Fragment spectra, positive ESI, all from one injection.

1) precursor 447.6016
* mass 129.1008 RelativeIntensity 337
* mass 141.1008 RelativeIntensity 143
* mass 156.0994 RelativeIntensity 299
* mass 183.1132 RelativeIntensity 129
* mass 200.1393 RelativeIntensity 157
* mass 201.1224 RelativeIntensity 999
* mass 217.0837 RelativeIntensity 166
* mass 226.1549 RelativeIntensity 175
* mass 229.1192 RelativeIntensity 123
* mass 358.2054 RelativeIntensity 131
No confident formula. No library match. Elutes at 216 s.

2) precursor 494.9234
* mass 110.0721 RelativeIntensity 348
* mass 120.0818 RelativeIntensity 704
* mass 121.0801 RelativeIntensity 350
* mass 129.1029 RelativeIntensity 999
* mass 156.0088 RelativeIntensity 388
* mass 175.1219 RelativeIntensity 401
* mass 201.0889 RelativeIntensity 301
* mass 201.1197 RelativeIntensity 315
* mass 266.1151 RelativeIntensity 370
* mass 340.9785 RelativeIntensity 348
No confident formula. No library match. Elutes at 216 s.

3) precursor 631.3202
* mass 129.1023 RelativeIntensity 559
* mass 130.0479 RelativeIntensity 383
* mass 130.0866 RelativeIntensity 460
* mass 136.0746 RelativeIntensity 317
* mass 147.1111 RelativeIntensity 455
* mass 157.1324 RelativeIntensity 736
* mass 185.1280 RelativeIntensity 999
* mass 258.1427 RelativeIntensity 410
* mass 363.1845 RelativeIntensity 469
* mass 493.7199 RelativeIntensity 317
Fragments with one fitting formula: 147.1111 C6H15N2O2+. No confident formula. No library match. Elutes at 230 s.

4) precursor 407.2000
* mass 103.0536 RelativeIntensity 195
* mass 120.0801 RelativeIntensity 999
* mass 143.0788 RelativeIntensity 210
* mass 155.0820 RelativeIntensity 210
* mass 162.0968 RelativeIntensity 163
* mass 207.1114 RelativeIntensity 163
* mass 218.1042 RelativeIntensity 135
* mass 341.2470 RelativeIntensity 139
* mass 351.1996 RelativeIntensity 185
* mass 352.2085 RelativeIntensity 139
Fragments with one fitting formula: 120.0801 C8H10N+. Commonly read as 120.0801 (phenylalanine immonium), though other structures fit. No confident formula. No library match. Elutes at 256 s.

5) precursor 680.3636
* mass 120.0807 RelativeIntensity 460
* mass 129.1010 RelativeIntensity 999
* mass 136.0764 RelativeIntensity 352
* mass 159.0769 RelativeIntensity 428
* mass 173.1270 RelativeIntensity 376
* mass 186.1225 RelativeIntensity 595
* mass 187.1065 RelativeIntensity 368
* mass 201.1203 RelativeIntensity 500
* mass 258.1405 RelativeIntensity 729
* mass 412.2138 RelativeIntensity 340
Fragments with one fitting formula: 136.0764 C8H10NO+, 120.0807 C8H10N+. Commonly read as 136.0764 (tyrosine immonium), 120.0807 (phenylalanine immonium), though other structures fit. No confident formula. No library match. Elutes at 283 s.

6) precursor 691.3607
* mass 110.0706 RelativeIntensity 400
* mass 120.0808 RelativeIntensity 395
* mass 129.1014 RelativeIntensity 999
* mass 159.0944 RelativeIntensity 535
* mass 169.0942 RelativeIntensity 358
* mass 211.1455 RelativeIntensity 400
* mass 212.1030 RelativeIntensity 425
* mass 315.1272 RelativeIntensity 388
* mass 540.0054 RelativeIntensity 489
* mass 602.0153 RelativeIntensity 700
Fragments with one fitting formula: 120.0808 C8H10N+. Commonly read as 120.0808 (phenylalanine immonium), though other structures fit. No confident formula. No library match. Elutes at 308 s.

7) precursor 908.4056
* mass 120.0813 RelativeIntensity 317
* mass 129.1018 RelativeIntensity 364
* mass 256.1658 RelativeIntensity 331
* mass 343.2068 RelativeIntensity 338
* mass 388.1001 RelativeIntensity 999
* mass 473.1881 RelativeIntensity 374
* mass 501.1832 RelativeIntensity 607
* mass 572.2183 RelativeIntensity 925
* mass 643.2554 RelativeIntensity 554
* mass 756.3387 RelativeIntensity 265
Fragments with one fitting formula: 120.0813 C8H10N+. Commonly read as 120.0813 (phenylalanine immonium), though other structures fit. No confident formula. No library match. Elutes at 315 s.

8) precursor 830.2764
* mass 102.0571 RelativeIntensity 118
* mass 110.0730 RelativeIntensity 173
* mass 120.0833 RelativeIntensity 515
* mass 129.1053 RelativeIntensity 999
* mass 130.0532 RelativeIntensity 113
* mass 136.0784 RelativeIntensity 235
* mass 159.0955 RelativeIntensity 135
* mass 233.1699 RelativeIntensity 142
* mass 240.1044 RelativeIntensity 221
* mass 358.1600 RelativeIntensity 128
No confident formula. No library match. Elutes at 320 s.

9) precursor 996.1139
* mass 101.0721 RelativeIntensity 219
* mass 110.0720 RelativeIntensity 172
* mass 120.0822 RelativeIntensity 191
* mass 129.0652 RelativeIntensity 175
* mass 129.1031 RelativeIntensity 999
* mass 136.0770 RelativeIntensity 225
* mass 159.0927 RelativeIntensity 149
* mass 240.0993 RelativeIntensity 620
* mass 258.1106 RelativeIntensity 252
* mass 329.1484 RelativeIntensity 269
No confident formula. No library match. Elutes at 321 s.

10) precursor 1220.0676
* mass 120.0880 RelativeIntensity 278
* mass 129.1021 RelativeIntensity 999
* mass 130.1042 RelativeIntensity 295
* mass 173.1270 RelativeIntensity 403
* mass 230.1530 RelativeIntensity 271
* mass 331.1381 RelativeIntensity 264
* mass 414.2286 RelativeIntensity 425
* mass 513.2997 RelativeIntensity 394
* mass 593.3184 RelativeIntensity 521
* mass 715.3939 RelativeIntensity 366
No confident formula. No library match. Elutes at 327 s.

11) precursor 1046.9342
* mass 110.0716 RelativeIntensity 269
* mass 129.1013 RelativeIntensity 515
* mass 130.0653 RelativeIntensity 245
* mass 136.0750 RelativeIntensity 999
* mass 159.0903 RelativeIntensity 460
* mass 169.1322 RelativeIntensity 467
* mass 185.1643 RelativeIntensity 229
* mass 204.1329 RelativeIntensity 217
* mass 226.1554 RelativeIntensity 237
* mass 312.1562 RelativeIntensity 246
Fragments with one fitting formula: 130.0653 C9H8N+. Commonly read as 130.0653 (indole methylene), though other structures fit. No confident formula. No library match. Elutes at 327 s.

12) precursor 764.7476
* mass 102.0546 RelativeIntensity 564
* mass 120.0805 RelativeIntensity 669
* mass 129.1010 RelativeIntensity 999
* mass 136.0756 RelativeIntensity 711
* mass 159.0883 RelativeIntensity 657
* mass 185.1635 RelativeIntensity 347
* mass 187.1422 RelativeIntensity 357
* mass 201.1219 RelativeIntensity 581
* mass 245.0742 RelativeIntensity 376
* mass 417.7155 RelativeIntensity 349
Fragments with one fitting formula: 120.0805 C8H10N+, 102.0546 C4H8NO2+. Commonly read as 120.0805 (phenylalanine immonium), though other structures fit. No confident formula. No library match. Elutes at 344 s.

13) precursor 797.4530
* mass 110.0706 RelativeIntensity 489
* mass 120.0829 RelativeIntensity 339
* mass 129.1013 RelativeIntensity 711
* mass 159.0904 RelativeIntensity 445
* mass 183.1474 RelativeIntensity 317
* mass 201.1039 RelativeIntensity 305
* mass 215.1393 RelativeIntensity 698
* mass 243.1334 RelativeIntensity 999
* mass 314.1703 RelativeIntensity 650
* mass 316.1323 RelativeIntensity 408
No confident formula. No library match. Elutes at 348 s.

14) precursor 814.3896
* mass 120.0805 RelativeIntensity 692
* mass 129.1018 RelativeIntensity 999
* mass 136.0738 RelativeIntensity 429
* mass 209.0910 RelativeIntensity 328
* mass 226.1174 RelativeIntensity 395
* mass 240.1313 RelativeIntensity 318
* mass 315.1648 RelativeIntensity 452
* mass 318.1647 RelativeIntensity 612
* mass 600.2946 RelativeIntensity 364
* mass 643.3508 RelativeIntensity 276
Fragments with one fitting formula: 120.0805 C8H10N+. Commonly read as 120.0805 (phenylalanine immonium), though other structures fit. No confident formula. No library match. Elutes at 350 s.

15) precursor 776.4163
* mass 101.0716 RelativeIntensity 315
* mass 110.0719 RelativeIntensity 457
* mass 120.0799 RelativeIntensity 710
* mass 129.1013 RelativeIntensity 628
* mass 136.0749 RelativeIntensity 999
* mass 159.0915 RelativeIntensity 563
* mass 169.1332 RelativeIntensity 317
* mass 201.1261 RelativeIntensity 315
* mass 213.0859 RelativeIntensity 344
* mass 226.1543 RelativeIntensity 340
Fragments with one fitting formula: 101.0716 C4H9N2O+. No confident formula. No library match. Elutes at 357 s.

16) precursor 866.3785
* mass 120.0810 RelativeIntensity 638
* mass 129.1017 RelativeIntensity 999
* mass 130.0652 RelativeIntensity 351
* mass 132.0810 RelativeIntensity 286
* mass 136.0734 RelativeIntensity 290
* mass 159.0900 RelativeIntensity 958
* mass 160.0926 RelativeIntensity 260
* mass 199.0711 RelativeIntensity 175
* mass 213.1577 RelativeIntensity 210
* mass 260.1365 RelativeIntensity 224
Fragments with one fitting formula: 132.0810 C9H10N+, 130.0652 C9H8N+, 120.0810 C8H10N+. Commonly read as 130.0652 (indole methylene), 120.0810 (phenylalanine immonium), though other structures fit. No confident formula. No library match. Elutes at 361 s.

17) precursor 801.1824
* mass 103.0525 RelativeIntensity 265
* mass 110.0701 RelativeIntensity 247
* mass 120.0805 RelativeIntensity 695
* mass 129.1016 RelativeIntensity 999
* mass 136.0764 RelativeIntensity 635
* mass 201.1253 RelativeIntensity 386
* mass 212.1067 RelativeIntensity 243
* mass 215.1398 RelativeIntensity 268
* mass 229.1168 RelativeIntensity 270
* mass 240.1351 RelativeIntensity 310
Fragments with one fitting formula: 120.0805 C8H10N+. Commonly read as 120.0805 (phenylalanine immonium), though other structures fit. No confident formula. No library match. Elutes at 377 s.

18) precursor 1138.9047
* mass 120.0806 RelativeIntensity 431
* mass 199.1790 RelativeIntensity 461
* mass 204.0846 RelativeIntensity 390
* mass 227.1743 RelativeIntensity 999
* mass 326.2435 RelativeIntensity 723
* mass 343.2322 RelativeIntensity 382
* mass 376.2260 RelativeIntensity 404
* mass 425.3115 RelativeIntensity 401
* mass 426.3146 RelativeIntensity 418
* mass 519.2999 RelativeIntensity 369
Fragments with one fitting formula: 120.0806 C8H10N+. Commonly read as 120.0806 (phenylalanine immonium), though other structures fit. No confident formula. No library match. Elutes at 379 s.

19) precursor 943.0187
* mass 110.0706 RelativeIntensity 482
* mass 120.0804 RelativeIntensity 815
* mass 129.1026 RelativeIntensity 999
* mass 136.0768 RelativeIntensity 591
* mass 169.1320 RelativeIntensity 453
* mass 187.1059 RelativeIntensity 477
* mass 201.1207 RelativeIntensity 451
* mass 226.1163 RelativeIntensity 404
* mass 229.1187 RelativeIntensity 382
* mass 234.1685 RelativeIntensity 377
Fragments with one fitting formula: 120.0804 C8H10N+. Commonly read as 120.0804 (phenylalanine immonium), though other structures fit. No confident formula. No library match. Elutes at 386 s.

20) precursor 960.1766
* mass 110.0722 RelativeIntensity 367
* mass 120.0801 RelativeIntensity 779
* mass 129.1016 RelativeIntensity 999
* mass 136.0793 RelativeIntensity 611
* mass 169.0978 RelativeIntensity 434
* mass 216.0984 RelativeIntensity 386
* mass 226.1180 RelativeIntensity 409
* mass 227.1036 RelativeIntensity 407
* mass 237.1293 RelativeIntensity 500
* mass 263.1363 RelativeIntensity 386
Fragments with one fitting formula: 120.0801 C8H10N+. Commonly read as 120.0801 (phenylalanine immonium), though other structures fit. No confident formula. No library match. Elutes at 391 s.

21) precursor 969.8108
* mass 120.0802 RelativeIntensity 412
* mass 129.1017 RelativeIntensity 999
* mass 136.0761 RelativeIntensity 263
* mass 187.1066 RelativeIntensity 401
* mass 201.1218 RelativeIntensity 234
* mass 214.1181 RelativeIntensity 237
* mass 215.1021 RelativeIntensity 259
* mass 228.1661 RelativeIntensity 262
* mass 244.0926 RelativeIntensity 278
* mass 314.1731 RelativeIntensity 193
Fragments with one fitting formula: 136.0761 C8H10NO+, 120.0802 C8H10N+. Commonly read as 136.0761 (tyrosine immonium), 120.0802 (phenylalanine immonium), though other structures fit. No confident formula. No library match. Elutes at 393 s.

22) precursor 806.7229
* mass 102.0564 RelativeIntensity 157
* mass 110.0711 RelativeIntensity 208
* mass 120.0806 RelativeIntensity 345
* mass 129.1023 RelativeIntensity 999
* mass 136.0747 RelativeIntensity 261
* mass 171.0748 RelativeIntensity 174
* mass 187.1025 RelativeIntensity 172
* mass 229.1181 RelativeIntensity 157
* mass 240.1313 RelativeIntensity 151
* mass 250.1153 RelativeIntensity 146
Fragments with one fitting formula: 120.0806 C8H10N+. Commonly read as 120.0806 (phenylalanine immonium), though other structures fit. No confident formula. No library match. Elutes at 395 s.

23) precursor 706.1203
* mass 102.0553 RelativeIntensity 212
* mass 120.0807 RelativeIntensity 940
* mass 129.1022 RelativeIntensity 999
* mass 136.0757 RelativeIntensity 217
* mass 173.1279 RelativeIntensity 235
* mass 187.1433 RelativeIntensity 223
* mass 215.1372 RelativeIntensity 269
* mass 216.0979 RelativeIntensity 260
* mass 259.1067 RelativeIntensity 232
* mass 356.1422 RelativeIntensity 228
Fragments with one fitting formula: 120.0807 C8H10N+, 102.0553 C4H8NO2+. Commonly read as 120.0807 (phenylalanine immonium), though other structures fit. No confident formula. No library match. Elutes at 398 s.

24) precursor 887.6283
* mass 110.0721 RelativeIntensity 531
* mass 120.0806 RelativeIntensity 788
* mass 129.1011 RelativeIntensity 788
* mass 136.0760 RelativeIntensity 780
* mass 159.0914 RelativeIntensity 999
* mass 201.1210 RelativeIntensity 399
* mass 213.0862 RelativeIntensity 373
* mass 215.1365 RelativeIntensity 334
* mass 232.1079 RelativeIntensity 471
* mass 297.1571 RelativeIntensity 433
Fragments with one fitting formula: 120.0806 C8H10N+. Commonly read as 120.0806 (phenylalanine immonium), though other structures fit. No confident formula. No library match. Elutes at 432 s.

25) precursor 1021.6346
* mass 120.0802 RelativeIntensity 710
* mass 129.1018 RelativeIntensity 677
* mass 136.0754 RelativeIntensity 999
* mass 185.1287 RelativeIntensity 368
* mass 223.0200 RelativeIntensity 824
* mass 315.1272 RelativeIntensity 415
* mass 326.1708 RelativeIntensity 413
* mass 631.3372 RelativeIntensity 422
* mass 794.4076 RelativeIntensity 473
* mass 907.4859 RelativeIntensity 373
Fragments with one fitting formula: 120.0802 C8H10N+. Commonly read as 120.0802 (phenylalanine immonium), though other structures fit. No confident formula. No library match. Elutes at 439 s.

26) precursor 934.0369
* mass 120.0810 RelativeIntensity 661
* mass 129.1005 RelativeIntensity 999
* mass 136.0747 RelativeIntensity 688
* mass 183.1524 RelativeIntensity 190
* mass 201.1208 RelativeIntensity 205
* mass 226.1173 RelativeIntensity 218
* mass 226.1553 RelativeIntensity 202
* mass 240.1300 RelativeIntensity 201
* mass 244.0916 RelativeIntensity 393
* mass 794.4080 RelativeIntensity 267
Fragments with one fitting formula: 120.0810 C8H10N+. Commonly read as 120.0810 (phenylalanine immonium), though other structures fit. No confident formula. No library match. Elutes at 440 s.

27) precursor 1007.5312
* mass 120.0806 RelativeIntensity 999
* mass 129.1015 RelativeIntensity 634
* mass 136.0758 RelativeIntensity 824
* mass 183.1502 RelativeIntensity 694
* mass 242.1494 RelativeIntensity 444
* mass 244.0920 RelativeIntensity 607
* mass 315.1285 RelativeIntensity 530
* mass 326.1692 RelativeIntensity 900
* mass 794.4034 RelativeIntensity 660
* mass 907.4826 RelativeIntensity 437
Fragments with one fitting formula: 120.0806 C8H10N+. Commonly read as 120.0806 (phenylalanine immonium), though other structures fit. No confident formula. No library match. Elutes at 452 s.

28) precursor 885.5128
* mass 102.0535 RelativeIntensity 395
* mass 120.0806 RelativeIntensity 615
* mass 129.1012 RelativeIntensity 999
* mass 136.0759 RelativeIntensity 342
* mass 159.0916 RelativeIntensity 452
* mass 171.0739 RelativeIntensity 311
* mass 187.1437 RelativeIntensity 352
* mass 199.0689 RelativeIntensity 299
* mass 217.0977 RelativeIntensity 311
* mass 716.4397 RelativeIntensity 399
Fragments with one fitting formula: 120.0806 C8H10N+, 102.0535 C4H8NO2+. Commonly read as 120.0806 (phenylalanine immonium), though other structures fit. No confident formula. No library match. Elutes at 459 s.

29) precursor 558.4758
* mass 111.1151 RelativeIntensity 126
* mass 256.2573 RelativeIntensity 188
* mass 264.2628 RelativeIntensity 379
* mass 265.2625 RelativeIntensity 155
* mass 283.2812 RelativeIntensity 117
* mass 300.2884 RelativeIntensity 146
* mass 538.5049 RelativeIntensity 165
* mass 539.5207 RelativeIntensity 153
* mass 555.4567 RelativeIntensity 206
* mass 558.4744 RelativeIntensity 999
Fragments with one fitting formula: 111.1151 C8H15+. No confident formula. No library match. Elutes at 806 s.

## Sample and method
Source: Homo sapiens
Acquired on: maXis
Sample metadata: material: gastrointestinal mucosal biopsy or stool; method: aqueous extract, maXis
Study: Human dataset
Accession: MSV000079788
